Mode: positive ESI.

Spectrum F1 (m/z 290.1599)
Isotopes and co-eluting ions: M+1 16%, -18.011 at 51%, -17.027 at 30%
major [above 10% of base peak]: 57.0697 [C4H9+] 101.0594 [C5H9O2+] 111.0438 [C6H7O2+] 127.0753 [C7H11O2+] 167.1080 169.0858 [C9H13O3+] 227.1283
Interpretation: Ion C13H24NO6+, likely [M+NH4]+ of C13H20O6; structure open. RT 202 s. CE 30.
Chance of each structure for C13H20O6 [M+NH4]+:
  6,8-dioxotridecanedioic acid, O=C(O)CCCCC(=O)CC(=O)CCCCC(=O)O: 5%
  CCC1CC(=O)OC(C)CC(=O)OC(C)CC(=O)O1: 3%
  CC(C)(CC(=O)CC(=O)CC(C)(C)C(=O)O)C(=O)O (in silico): 3%
  something else: 89%

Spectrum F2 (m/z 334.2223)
major [above 10% of base peak]: 58.0841 61.0399 69.0695 [C5H9+] 97.0646 [C6H9O+] 99.0446 [C5H7O2+] 101.0599 [C5H9O2+] 109.0645 [C7H9O+] 111.0803 [C7H11O+] 113.0596 [C6H9O2+] 115.0750 [C6H11O2+] 123.0805 [C8H11O+] 131.0707 [C6H11O3+] 150.0969
Interpretation: Ion C16H32NO6+, likely [M+NH4]+ of C16H28O6; structure open. The spectrum may be mixed. RT 201 s. CE 30.

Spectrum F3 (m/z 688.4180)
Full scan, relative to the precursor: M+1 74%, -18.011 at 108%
major [above 10% of base peak]: 184.0733 [C5H15NO4P+]
minor [below 10%]: 86.0963 [C5H12N+] 688.4245 [C35H63NO10P+ precursor]
Interpretation: Ion C35H63NO10P+, likely [M+H]+ of C35H62NO10P; structure open. RT 200 s. CE 30.

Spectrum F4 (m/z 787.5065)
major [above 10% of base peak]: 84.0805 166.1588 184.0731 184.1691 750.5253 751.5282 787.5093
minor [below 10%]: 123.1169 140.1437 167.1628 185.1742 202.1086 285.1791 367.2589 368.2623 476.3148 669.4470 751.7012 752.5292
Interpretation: Mass differences fit HCl to 751.5282. By mass alone: 166.1588 C11H20N+, 123.1169 C9H15+, 84.0805 C5H10N+. RT 201 s. CE 30.

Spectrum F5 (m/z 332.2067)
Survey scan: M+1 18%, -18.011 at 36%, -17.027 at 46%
major [above 10% of base peak]: 53.3615 101.0597 [C5H9O2+] 125.0600 [C7H9O2+] 169.0863 [C9H13O3+]
Interpretation: Ion formula C16H30NO6+; adduct and structure open. RT 201 s. CE 30.

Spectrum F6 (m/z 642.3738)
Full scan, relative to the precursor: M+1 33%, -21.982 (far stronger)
major [above 10% of base peak]: 86.0964 [C5H12N+] 146.9821 [C2H5NaO4P+] 184.0731 459.3084 583.3018 642.3726 [C31H58NNaO9P+ precursor]
minor [below 10%]: 72.0103 133.0647 [C9H9O+] 575.0829
Interpretation: Tentative composition C31H58NNaO9P+. RT 201 s. CE 30.

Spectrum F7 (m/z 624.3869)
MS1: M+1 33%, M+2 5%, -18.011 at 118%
major [above 10% of base peak]: 184.0732 [C5H15NO4P+]
Interpretation: Tentative composition C30H59NO10P+. RT 202 s. CE 30.

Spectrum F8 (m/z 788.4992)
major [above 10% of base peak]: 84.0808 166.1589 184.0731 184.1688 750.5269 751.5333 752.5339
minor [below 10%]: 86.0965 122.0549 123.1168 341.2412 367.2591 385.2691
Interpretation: By mass alone: 166.1589 C11H20N+, 123.1168 C9H15+, 84.0808 C5H10N+. The spectrum may be mixed. RT 199 s. CE 30.

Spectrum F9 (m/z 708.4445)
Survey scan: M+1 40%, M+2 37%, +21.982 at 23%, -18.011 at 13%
major [above 10% of base peak]: 184.0732 [C5H15NO4P+]
Interpretation: Tentative composition C35H67NO11P+. RT 202 s. CE 30.

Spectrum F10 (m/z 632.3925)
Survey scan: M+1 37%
major [above 10% of base peak]: 184.0732 [C5H15NO4P+]
minor [below 10%]: 632.3956 [C32H59NO9P+ precursor]
Interpretation: Tentatively the lipid PS 26:1 (C32H60NO10P, [M+H-H2O]+). RT 202 s. CE 30.

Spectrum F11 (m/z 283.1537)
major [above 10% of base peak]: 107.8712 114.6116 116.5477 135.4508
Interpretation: Tentative composition C15H23O5+. A better scan would help confirm this. Much of the strong signal is not assigned to this ion. The spectrum may be mixed. RT 200 s. CE 30.

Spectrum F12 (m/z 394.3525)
major [above 10% of base peak]: 71.0856 [C5H11+] 81.0699 [C6H9+] 85.1013 [C6H13+] 89.0597 107.0707 [C4H11O3+] 120.0570 122.0540 123.1165 [C9H15+] 127.1118 [C8H15O+] 133.0862 184.1686 [C11H22NO+] 195.1220 [C8H19O5+] 202.1069 284.1886 339.8017 377.3244 [C21H45O5+]
Interpretation: Ion formula C21H48NO5+; adduct and structure open. A better scan would help confirm this. The spectrum may be mixed. RT 200 s. CE 30.

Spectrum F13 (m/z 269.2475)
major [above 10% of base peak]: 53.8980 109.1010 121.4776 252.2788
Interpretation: Ion formula C17H33O2+; adduct and structure open. A better scan would help confirm this. Much of the strong signal is not assigned to this ion. The spectrum may be mixed. RT 201 s. CE 30.

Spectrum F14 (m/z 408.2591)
major [above 10% of base peak]: 89.0597 [C4H9O2+] 97.0644 [C6H9O+] 99.0366 99.0441 [C5H7O2+] 195.1220 [C8H19O5+] 203.9884 303.2141
Interpretation: Tentative composition C19H38NO8+. Another ion of the same compound would help confirm this. The spectrum may be mixed. RT 202 s. CE 30.

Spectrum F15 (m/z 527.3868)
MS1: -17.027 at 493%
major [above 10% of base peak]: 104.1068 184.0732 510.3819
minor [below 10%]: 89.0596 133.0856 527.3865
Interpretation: By mass alone: 104.1068 C5H14NO+. RT 201 s. CE 30.

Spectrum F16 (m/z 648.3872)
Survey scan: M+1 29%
major [above 10% of base peak]: 184.0732 [C5H15NO4P+]
Interpretation: Tentatively the lipid PC 24:3;O2 (C32H58NO10P, [M+H]+). RT 202 s. CE 30.

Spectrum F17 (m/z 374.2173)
major [above 10% of base peak]: 88.1121 [C5H14N+] 109.0646 [C7H9O+] 123.0683 [C7H9NO+•] 359.6974
Interpretation: Tentative composition C18H32NO7+. A better scan would help confirm this. The spectrum may be mixed. RT 203 s. CE 30.

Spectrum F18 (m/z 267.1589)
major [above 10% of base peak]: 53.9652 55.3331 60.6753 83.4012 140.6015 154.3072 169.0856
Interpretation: Ion formula C15H23O4+; adduct and structure open. A better scan would help confirm this. Much of the strong signal is not assigned to this ion. The spectrum may be mixed. RT 199 s. CE 30.

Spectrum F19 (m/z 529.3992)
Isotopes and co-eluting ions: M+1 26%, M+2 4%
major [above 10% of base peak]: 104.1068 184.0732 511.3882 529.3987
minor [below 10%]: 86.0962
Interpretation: Mass differences fit H2O to 511.3882. By mass alone: 104.1068 C5H14NO+, 86.0962 C5H12N+. RT 200 s. CE 30.

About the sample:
Sample origin: Caenorhabditis elegans
Acquired on: Thermo Orbitrap ID-X Tribrid
Study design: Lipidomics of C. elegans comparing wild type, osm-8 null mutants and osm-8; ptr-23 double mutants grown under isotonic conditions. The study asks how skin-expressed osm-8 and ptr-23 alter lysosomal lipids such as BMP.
This injection: medium: NGM plates with OP50, 51 mM NaCl; genotype: osm-8(dr170) ptr-23(dr180) double mutant; time: day 1 adult; method: positive mode lipidomics, C18; material: whole worms (day 1 adults)
Study: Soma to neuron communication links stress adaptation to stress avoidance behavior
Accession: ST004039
